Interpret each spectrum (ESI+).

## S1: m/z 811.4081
511.3026 (9, C31H43O6+), 571.3245 (13, C33H47O8+), 631.3496 (7), 691.3669 (9, C37H55O12+), 751.3904 (26, C39H59O14+ (loss of C2H4O2)), 752.3918 (13), 807.9853 (6), 808.4976 (6), 809.4324 (22), 811.4092 (100, C41H63O16+ precursor)
-> Tentative composition C41H63O16+. A better scan would help confirm this. It comes off at 389 s.
Ranked candidates for C41H62O16 [M+H]+: CCOCC1C2(C)CCC3C(C)(C(OC(C)=O)C(OC(C)=O)C4(C)C3(O)CC(C)C3OC34C(=O)OC)C2C(OC(C)=O)C(OC(C)=O)C1(COC)C(C)OC(C)=O, p=0.05; CCOCC1(C(C)OC(C)=O)C(OC(C)=O)C(OC(C)=O)C2C(C)(CCC3C2(C)C(OC(C)=O)C(OC(C)=O)C2(C)C3(O)CC(C)C3OC32C(=O)OC)C1COC, p=0.05; other, p=0.90

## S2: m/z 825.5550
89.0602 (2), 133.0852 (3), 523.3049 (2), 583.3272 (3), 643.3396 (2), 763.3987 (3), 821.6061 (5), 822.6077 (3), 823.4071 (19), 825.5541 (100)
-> Tentative composition C40H82NaO15+. Another ion of the same compound would help confirm this. It comes off at 390 s.

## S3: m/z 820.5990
85.1018 (7, C6H13+), 89.0595 (28, C4H9O2+), 131.0716 (7), 133.0859 (24, C6H13O3+), 177.1125 (15, C8H17O4+), 583.3184 (8), 643.3494 (8), 803.5697 (10, C40H83O15+ (loss of NH3)), 817.5234 (10), 820.5967 (100, C40H86NO15+ precursor)
-> Tentative composition C40H86NO15+. It comes off at 390 s.
Ranked candidates for C40H82O15 [M+NH4]+: CCCCCCCCCCCCOCCOCCOCCOCCOCCOCCOCCOCCOCCOCCOCCOCCOCCOCCO, p=0.15; other, p=0.85

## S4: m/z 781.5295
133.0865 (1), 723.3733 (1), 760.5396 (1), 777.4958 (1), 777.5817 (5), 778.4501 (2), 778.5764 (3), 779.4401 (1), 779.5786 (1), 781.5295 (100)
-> Tentative composition C38H78NaO14+. Another ion of the same compound would help confirm this. It comes off at 390 s.

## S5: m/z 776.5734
87.0432 (5, C4H7O2+), 89.0597 (31, C4H9O2+), 117.0918 (4, C6H13O2+), 133.0851 (31, C6H13O3+), 177.1124 (17, C8H17O4+), 247.2060 (6, C17H27O+), 291.2370 (5), 759.5454 (10, C38H79O14+ (loss of NH3)), 760.5514 (5), 776.5718 (100, C38H82NO14+ precursor)
-> [M+NH4]+ of C38H78O14; a weak lead is CCCCCCCCCCCCOCCOCCOCCOCCOCCOCCOCCOCCOCCOCCOCCOCCOCCO or something close to it. Class: Organooxygen compounds. It comes off at 392 s.
Ranked candidates for C38H78O14 [M+NH4]+: CCCCCCCCCCCCOCCOCCOCCOCCOCCOCCOCCOCCOCCOCCOCCOCCOCCO, p=0.37; other, p=0.63

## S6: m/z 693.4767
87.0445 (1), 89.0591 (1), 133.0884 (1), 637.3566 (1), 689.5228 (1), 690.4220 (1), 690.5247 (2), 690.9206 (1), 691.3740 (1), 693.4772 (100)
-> Tentative composition C36H69O12+. A better scan would help confirm this. It comes off at 392 s.

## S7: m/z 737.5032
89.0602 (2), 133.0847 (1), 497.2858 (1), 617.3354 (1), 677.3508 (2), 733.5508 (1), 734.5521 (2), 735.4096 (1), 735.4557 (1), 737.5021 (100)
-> Tentative composition C36H74NaO13+. Another ion of the same compound would help confirm this. It comes off at 392 s.

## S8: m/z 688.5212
85.1032 (6), 89.0596 (25, C4H9O2+), 133.0859 (23, C6H13O3+), 134.0879 (3), 169.1982 (4), 177.1120 (9, C8H17O4+), 221.1452 (3), 671.4924 (14, C34H71O12+ (loss of NH3)), 672.5015 (7), 688.5220 (100, C34H74NO12+ precursor)
-> C34H74NO12+; most likely C34H70O12 as [M+NH4]+. No structure assigned. Class: Organooxygen compounds. It comes off at 393 s.
Ranked candidates for C34H70O12 [M+NH4]+: CCCCCCCCCCCCOCCOCCOCCOCCOCCOCCOCCOCCOCCOCCOCCO, p=0.48; other, p=0.52

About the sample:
Organism: Homo sapiens
Mass spectrometer: maXis impact HD
Material: stool (fecal swab)
Method: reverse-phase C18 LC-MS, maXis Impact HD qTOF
Extract: 90% ethanol-water
Dataset: American Gut Phase 1 - Metabolomics
